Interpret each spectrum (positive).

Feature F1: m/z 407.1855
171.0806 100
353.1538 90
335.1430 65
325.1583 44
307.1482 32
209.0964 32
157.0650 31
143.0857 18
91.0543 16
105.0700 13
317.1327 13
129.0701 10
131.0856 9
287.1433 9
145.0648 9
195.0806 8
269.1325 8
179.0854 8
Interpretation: Ion C25H27O5+, likely [M+H]+ of C25H26O5; structure open. Elutes at 519 s.
Peak assignments: 91.0543: C7H7+; 105.0700: C8H9+; 129.0701: C10H9+; 131.0856: C10H11+; 143.0857: C11H11+; 145.0648: C10H9O+; 157.0650: C11H9O+; 171.0806: C12H11O+; 179.0854: C14H11+; 195.0806: C14H11O+; 209.0964: C15H13O+; 269.1325: C21H17+; 287.1433: C21H19O+; 307.1482: C24H19+; 317.1327: C25H17+ (H10O5 lost); 325.1583: C24H21O+ (CH6O4 lost); 335.1430: C25H19O+ (H8O4 lost); 353.1538: C25H21O2+ (3 H2O lost)

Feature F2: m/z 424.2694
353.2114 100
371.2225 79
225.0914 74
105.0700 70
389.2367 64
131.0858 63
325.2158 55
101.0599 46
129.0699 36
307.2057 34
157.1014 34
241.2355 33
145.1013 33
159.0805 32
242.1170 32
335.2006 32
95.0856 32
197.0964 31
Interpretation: Ion C23H38NO6+, likely [M+NH4]+ of C23H34O6; structure open. Likely class: Steroids and steroid derivatives. Elutes at 521 s.
Peak assignments: 95.0856: C7H11+; 101.0599: C5H9O2+; 105.0700: C8H9+; 129.0699: C10H9+; 131.0858: C10H11+; 145.1013: C11H13+; 157.1014: C12H13+; 159.0805: C11H11O+; 197.0964: C14H13O+; 225.0914: C15H13O2+; 307.2057: C22H27O+; 325.2158: C22H29O2+ (CH9NO4 lost); 335.2006: C23H27O2+ (H11NO4 lost); 353.2114: C23H29O3+ (H9NO3 lost); 371.2225: C23H31O4+ (2 H2O + NH3 lost)
Candidates for C23H34O6 [M+NH4]+, with the chance of each: CC12CCC3C(CCC4(C)C(C5=CC(=O)OC5)CCC34O)C1(O)C(O)CC(O)C2 (12%); Strophanthidol, CC12CCC3C(CCC4(O)CC(O)CCC34CO)C1(O)CCC2C1=CC(=O)OC1 (12%); CC12CC(O)C(O)CC1(O)CCC1C2CCC2(C)C(C3=CC(=O)OC3)CCC12O (9%); CC12CC(O)(O)C(O)CC1CCC1C2CCC2(C)C(C3=CC(=O)OC3)CCC12O (5%); 12beta-hydroxycoroglaucigenin, CC12C(O)CC3C(CCC4CC(O)CCC43CO)C1(O)CCC2C1=CC(=O)OC1 (4%); other (58%)

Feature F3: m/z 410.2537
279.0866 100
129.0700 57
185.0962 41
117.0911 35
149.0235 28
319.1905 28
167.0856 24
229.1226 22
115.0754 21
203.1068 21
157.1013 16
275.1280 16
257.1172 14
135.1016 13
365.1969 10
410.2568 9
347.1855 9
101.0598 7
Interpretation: Ion C22H36NO6+, likely [M+NH4]+ of C22H32O6; structure open. A better scan would help confirm this. Elutes at 521 s.
Peak assignments: 101.0598: C5H9O2+; 115.0754: C6H11O2+; 117.0911: C6H13O2+; 129.0700: C10H9+; 135.1016: C6H15O3+; 149.0235: C8H5O3+; 157.1013: C12H13+; 167.0856: C13H11+; 185.0962: C13H13O+; 203.1068: C13H15O2+; 319.1905: C19H27O4+ (C3H9NO2 lost); 347.1855: C20H27O5+ (C2H9NO lost); 365.1969: C20H29O6+ (C2H7N lost); 410.2568: precursor

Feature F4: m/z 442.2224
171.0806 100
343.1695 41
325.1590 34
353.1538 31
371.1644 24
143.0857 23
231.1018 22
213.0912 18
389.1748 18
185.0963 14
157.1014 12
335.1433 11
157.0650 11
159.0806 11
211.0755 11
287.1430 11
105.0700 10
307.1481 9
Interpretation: Ion C25H32NO6+, likely [M+NH4]+ of C25H28O6; structure open. Elutes at 522 s.
Peak assignments: 105.0700: C8H9+; 143.0857: C11H11+; 157.0650: C11H9O+; 157.1014: C12H13+; 159.0806: C11H11O+; 171.0806: C12H11O+; 185.0963: C13H13O+; 211.0755: C14H11O2+; 213.0912: C14H13O2+; 231.1018: C14H15O3+; 307.1481: C24H19+; 325.1590: C24H21O+; 343.1695: C24H23O2+ (CH9NO4 lost); 353.1538: C25H21O2+ (H11NO4 lost); 371.1644: C25H23O3+ (H9NO3 lost); 389.1748: C25H25O4+ (2 H2O + NH3 lost)

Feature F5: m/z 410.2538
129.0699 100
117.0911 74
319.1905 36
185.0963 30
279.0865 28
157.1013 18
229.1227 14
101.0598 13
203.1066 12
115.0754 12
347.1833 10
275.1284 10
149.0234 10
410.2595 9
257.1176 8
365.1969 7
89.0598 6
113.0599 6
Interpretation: Ion C22H36NO6+, likely [M+NH4]+ of C22H32O6; structure open. Elutes at 529 s.
Peak assignments: 101.0598: C5H9O2+; 113.0599: C6H9O2+; 115.0754: C6H11O2+; 117.0911: C6H13O2+; 129.0699: C10H9+; 149.0234: C8H5O3+; 157.1013: C12H13+; 185.0963: C13H13O+; 203.1066: C13H15O2+; 319.1905: C19H27O4+ (C3H9NO2 lost); 365.1969: C20H29O6+ (C2H7N lost)

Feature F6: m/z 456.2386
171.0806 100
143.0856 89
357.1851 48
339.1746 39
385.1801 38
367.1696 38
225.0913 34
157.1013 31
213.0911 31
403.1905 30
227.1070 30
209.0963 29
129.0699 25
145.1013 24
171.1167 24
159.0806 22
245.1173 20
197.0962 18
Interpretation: Candidate ion formulas, none certain: C26H34NO6+ (score 0.82, explains 100%). Assuming C26H34NO6+: main product ions: 403.1905 C26H27O4+, 385.1801 C26H25O3+, 367.1696 C26H23O2+, 357.1851 C25H25O2+, 339.1746 C25H23O+, 245.1173 C15H17O3+, 227.1070 C15H15O2+, 225.0913 C15H13O2+, 213.0911 C14H13O2+, 209.0963 C15H13O+, 197.0962 C14H13O+, 171.1167 C13H15+, 171.0806 C12H11O+, 159.0806 C11H11O+, 157.1013 C12H13+, 145.1013 C11H13+, 143.0856 C11H11+, 129.0699 C10H9+. Elutes at 530 s.

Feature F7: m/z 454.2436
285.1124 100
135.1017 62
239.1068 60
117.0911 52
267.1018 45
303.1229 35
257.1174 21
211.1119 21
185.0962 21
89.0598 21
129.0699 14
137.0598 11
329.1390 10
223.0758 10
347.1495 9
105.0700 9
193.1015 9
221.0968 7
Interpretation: Ion C23H36NO8+, likely [M+NH4]+ of C23H32O8; structure open. Elutes at 531 s.
Peak assignments: 89.0598: C4H9O2+; 105.0700: C8H9+; 117.0911: C6H13O2+; 129.0699: C10H9+; 135.1017: C6H15O3+; 137.0598: C8H9O2+; 185.0962: C13H13O+; 193.1015: C15H13+; 211.1119: C15H15O+; 221.0968: C16H13O+; 223.0758: C15H11O2+; 239.1068: C16H15O2+

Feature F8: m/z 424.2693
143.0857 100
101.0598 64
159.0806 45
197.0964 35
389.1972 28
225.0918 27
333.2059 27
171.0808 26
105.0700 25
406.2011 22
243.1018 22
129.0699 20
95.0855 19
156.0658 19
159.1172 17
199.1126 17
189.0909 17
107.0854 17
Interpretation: Ion C23H38NO6+, likely [M+NH4]+ of C23H34O6; structure open. Elutes at 532 s.
Peak assignments: 95.0855: C7H11+; 101.0598: C5H9O2+; 105.0700: C8H9+; 107.0854: C8H11+; 129.0699: C10H9+; 143.0857: C11H11+; 156.0658: C7H10NO3+; 159.0806: C11H11O+; 159.1172: C12H15+; 171.0808: C12H11O+; 189.0909: C12H13O2+; 197.0964: C14H13O+; 199.1126: C14H15O+; 225.0918: C15H13O2+; 333.2059: C20H29O4+ (C3H9NO2 lost)

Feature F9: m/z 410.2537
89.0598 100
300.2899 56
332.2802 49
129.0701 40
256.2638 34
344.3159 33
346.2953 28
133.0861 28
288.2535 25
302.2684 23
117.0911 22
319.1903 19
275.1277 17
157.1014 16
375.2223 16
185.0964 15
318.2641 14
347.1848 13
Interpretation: Ion C22H36NO6+, likely [M+NH4]+ of C22H32O6; structure open. Elutes at 535 s.

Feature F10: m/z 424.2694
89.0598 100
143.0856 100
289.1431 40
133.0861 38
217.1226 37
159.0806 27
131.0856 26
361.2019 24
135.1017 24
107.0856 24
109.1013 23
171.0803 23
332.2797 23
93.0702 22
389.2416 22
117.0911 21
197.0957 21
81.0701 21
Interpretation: Ion C23H38NO6+, likely [M+NH4]+ of C23H34O6; structure open. Elutes at 539 s.
Peak assignments: 81.0701: C6H9+; 93.0702: C7H9+; 107.0856: C8H11+; 109.1013: C8H13+; 117.0911: C6H13O2+; 131.0856: C10H11+; 135.1017: C6H15O3+; 143.0856: C11H11+; 159.0806: C11H11O+; 171.0803: C12H11O+; 197.0957: C14H13O+; 217.1226: C14H17O2+; 361.2019: C21H29O5+ (C2H9NO lost)

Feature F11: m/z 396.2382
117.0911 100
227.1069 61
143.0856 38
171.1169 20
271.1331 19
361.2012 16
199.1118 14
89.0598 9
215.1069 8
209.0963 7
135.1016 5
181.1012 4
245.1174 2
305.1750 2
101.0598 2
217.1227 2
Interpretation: Ion C21H34NO6+, likely [M+NH4]+ of C21H30O6; structure open. Elutes at 544 s.
Peak assignments: 117.0911: C6H13O2+; 135.1016: C6H15O3+; 143.0856: C11H11+; 171.1169: C13H15+; 181.1012: C14H13+; 199.1118: C14H15O+; 209.0963: C15H13O+; 215.1069: C14H15O2+; 361.2012: C21H29O5+ (H2O + NH3 lost)

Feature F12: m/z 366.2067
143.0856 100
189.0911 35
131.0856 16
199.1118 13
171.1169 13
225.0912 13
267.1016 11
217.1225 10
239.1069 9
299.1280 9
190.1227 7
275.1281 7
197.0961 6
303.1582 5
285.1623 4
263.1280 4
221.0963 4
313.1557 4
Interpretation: Candidate ion formulas, none certain: C23H28NO3+ (score 0.68, explains 79%). Assuming C23H28NO3+: fragment formulas: 267.1016 C17H15O3+, 239.1069 C16H15O2+, 225.0912 C15H13O2+, 221.0963 C16H13O+, 217.1225 C14H17O2+, 199.1118 C14H15O+, 197.0961 C14H13O+, 190.1227 C12H16NO+, 189.0911 C12H13O2+, 171.1169 C13H15+, 143.0856 C11H11+, 131.0856 C10H11+. Elutes at 549 s.

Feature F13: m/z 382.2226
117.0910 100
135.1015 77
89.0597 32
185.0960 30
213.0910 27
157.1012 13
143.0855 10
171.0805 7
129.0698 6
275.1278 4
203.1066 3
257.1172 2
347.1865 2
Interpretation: Ion C20H32NO6+, likely [M+NH4]+ of C20H28O6; structure open. Elutes at 552 s.
Peak assignments: 89.0597: C4H9O2+; 117.0910: C6H13O2+; 129.0698: C10H9+; 135.1015: C6H15O3+; 143.0855: C11H11+; 157.1012: C12H13+; 171.0805: C12H11O+; 185.0960: C13H13O+

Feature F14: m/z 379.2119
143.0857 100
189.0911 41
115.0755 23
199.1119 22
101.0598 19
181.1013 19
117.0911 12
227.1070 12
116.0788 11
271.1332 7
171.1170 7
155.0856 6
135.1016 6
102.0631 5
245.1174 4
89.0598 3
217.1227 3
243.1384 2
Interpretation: Ion C21H31O6+, likely [M+H]+ of C21H30O6; structure open. Elutes at 554 s.
Peak assignments: 101.0598: C5H9O2+; 115.0755: C6H11O2+; 117.0911: C6H13O2+; 135.1016: C6H15O3+; 143.0857: C11H11+; 155.0856: C12H11+; 171.1170: C13H15+; 181.1013: C14H13+; 189.0911: C12H13O2+; 199.1119: C14H15O+; 245.1174: C15H17O3+

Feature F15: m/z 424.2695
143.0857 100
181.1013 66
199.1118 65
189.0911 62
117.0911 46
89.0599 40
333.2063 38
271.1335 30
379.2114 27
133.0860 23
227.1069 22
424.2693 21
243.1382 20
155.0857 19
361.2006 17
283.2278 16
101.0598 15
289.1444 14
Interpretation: Ion C23H38NO6+, likely [M+NH4]+ of C23H34O6; structure open. Elutes at 555 s.
Peak assignments: 101.0598: C5H9O2+; 117.0911: C6H13O2+; 143.0857: C11H11+; 155.0857: C12H11+; 181.1013: C14H13+; 189.0911: C12H13O2+; 199.1118: C14H15O+; 227.1069: C15H15O2+; 283.2278: C17H31O3+; 333.2063: C20H29O4+ (C3H9NO2 lost); 361.2006: C21H29O5+ (C2H9NO lost); 379.2114: C21H31O6+ (C2H7N lost); 424.2693: precursor

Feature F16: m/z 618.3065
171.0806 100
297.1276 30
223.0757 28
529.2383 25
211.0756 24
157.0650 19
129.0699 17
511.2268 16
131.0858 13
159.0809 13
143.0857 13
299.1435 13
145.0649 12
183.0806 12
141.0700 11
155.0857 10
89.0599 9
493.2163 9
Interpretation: Ion C36H44NO8+, likely [M+NH4]+ of C36H40O8; structure open. Elutes at 560 s.
Peak assignments: 129.0699: C10H9+; 131.0858: C10H11+; 141.0700: C11H9+; 143.0857: C11H11+; 145.0649: C10H9O+; 155.0857: C12H11+; 157.0650: C11H9O+; 159.0809: C11H11O+; 171.0806: C12H11O+; 183.0806: C13H11O+; 211.0756: C14H11O2+; 223.0757: C15H11O2+; 297.1276: C22H17O+; 299.1435: C22H19O+; 529.2383: C36H33O4+ (H11NO4 lost)

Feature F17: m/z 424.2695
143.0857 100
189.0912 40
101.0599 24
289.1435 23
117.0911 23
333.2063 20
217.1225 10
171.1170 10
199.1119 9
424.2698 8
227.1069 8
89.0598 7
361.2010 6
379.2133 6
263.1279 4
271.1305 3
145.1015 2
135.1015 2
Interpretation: Ion C23H38NO6+, likely [M+NH4]+ of C23H34O6; structure open. Elutes at 566 s.
Peak assignments: 101.0599: C5H9O2+; 117.0911: C6H13O2+; 143.0857: C11H11+; 171.1170: C13H15+; 189.0912: C12H13O2+; 199.1119: C14H15O+; 217.1225: C14H17O2+; 227.1069: C15H15O2+; 263.1279: C15H19O4+; 333.2063: C20H29O4+ (C3H9NO2 lost); 361.2010: C21H29O5+ (C2H9NO lost); 424.2698: precursor

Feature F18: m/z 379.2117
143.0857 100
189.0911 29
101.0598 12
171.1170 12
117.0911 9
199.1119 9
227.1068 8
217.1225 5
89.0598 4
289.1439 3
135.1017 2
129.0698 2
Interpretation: Ion C21H31O6+, likely [M+H]+ of C21H30O6; structure open. Elutes at 566 s.
Peak assignments: 101.0598: C5H9O2+; 117.0911: C6H13O2+; 143.0857: C11H11+; 171.1170: C13H15+; 189.0911: C12H13O2+; 199.1119: C14H15O+; 217.1225: C14H17O2+

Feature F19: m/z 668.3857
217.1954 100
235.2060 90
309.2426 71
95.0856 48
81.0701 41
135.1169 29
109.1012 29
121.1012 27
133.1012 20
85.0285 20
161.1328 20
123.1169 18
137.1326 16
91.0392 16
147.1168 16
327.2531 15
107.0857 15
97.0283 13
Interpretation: Tentative composition C31H58NO14+. Elutes at 566 s.
Peak assignments: 81.0701: C6H9+; 85.0285: C4H5O2+; 91.0392: C3H7O3+; 95.0856: C7H11+; 97.0283: C5H5O2+; 107.0857: C8H11+; 109.1012: C8H13+; 121.1012: C9H13+; 123.1169: C9H15+; 133.1012: C10H13+; 135.1169: C10H15+; 137.1326: C10H17+; 147.1168: C11H15+; 161.1328: C12H17+; 217.1954: C16H25+; 235.2060: C16H27O+; 309.2426: C19H33O3+; 327.2531: C19H35O4+

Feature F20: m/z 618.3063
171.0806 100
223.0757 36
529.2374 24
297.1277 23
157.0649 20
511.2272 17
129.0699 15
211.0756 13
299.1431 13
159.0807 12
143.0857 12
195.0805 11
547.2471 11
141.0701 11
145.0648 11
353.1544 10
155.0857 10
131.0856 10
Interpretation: Ion C36H44NO8+, likely [M+NH4]+ of C36H40O8; structure open. Elutes at 568 s.
Peak assignments: 129.0699: C10H9+; 131.0856: C10H11+; 141.0701: C11H9+; 143.0857: C11H11+; 145.0648: C10H9O+; 155.0857: C12H11+; 157.0649: C11H9O+; 159.0807: C11H11O+; 171.0806: C12H11O+; 195.0805: C14H11O+; 211.0756: C14H11O2+; 223.0757: C15H11O2+; 297.1277: C22H17O+; 299.1431: C22H19O+; 353.1544: C25H21O2+; 529.2374: C36H33O4+ (H11NO4 lost); 547.2471: C36H35O5+ (H9NO3 lost)

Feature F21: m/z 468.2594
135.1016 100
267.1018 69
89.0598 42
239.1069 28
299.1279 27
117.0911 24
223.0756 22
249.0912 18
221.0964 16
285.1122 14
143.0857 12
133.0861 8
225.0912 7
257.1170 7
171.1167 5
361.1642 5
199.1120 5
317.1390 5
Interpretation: Ion C24H38NO8+, likely [M+NH4]+ of C24H34O8; structure open. A better scan would help confirm this. Elutes at 569 s.
Peak assignments: 89.0598: C4H9O2+; 117.0911: C6H13O2+; 133.0861: C6H13O3+; 135.1016: C6H15O3+; 143.0857: C11H11+; 171.1167: C13H15+; 199.1120: C14H15O+; 221.0964: C16H13O+; 223.0756: C15H11O2+; 225.0912: C15H13O2+; 239.1069: C16H15O2+; 249.0912: C17H13O2+; 257.1170: C16H17O3+

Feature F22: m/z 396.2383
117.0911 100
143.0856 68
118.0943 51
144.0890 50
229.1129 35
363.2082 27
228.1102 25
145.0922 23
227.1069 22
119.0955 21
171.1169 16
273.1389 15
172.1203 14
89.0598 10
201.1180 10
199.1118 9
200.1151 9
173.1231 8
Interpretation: Tentative composition C21H34NO6+. Some main peaks are unassigned, so the spectrum may be mixed. Elutes at 569 s.

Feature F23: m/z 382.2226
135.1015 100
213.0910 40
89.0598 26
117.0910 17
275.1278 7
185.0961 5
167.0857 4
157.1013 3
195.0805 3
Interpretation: Ion C20H32NO6+, likely [M+NH4]+ of C20H28O6; structure open. Elutes at 570 s.
Peak assignments: 89.0598: C4H9O2+; 117.0910: C6H13O2+; 135.1015: C6H15O3+; 167.0857: C13H11+; 185.0961: C13H13O+

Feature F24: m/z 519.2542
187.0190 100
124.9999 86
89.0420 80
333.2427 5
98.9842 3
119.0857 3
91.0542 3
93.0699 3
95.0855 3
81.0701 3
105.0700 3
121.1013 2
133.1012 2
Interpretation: Tentative composition C25H44O7PS+. Elutes at 571 s.
Peak assignments: 89.0420: C4H9S+; 124.9999: C2H6O4P+; 187.0190: C4H12O4PS+; 333.2427: C21H33O3+

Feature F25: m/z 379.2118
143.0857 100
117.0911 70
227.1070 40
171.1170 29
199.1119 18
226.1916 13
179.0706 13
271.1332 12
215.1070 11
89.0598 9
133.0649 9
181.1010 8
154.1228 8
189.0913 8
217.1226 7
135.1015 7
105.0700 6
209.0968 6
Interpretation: Ion C21H31O6+, likely [M+H]+ of C21H30O6; structure open. Elutes at 572 s.
Peak assignments: 105.0700: C8H9+; 117.0911: C6H13O2+; 133.0649: C9H9O+; 135.1015: C6H15O3+; 143.0857: C11H11+; 171.1170: C13H15+; 179.0706: C10H11O3+; 181.1010: C14H13+; 189.0913: C12H13O2+; 199.1119: C14H15O+; 215.1070: C14H15O2+; 217.1226: C14H17O2+

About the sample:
Source given for the study: environmental samples
Mass spectrometer: Q Exactive
Study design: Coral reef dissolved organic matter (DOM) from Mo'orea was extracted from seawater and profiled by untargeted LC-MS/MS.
Setting: coral reef, Mo'orea
Material: seawater DOM (PPL extract)
Method: Q Exactive LC-MS/MS, PPL extract
Project: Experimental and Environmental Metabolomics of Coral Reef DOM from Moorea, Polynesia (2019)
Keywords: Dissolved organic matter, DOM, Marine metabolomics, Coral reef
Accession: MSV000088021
